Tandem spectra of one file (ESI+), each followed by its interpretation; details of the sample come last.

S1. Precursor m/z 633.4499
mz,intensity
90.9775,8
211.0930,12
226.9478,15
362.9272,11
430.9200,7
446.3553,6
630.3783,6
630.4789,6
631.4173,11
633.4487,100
Best ion formula, uncertain: C39H62NaO5+. This ion alone may not settle the call. It comes off at 8.7 min.

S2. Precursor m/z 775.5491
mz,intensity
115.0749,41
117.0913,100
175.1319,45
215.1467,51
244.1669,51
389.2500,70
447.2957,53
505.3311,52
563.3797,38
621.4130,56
By mass alone: 117.0913 C6H13O2+. It comes off at 8.6 min.

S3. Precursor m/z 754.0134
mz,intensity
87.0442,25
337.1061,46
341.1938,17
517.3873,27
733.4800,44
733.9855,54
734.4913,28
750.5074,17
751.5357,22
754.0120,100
Best ion formula, uncertain: C29H17NNaO22+. It comes off at 8.8 min.

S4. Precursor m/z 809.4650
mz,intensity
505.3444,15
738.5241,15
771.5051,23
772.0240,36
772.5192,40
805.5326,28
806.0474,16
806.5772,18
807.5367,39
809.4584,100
Unassigned. It comes off at 8.7 min.

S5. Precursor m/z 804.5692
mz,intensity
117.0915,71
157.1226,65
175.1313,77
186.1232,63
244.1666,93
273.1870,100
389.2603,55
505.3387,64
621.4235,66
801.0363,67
By mass alone: 157.1226 C9H17O2+, 117.0915 C6H13O2+. It comes off at 8.8 min.

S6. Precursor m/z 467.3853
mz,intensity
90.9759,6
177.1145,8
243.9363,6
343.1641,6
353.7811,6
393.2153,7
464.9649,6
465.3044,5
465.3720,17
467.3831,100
Best ion formula, uncertain: C30H52NaO2+. This scan alone may not settle the call. It comes off at 8.6 min.

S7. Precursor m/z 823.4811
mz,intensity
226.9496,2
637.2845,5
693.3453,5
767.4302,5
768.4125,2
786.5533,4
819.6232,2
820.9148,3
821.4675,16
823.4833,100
Best ion formula, uncertain: C42H72NaO14+. It comes off at 8.7 min.

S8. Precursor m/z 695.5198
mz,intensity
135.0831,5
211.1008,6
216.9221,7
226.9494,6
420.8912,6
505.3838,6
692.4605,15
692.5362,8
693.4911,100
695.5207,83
Ion formula C42H72NaO6+; adduct and structure open. This ion alone may not settle the call. It comes off at 8.6 min.

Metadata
Species: Homo sapiens
Instrument: maXis
Sample: material: feces
Project: Danone fermentation study
Accession: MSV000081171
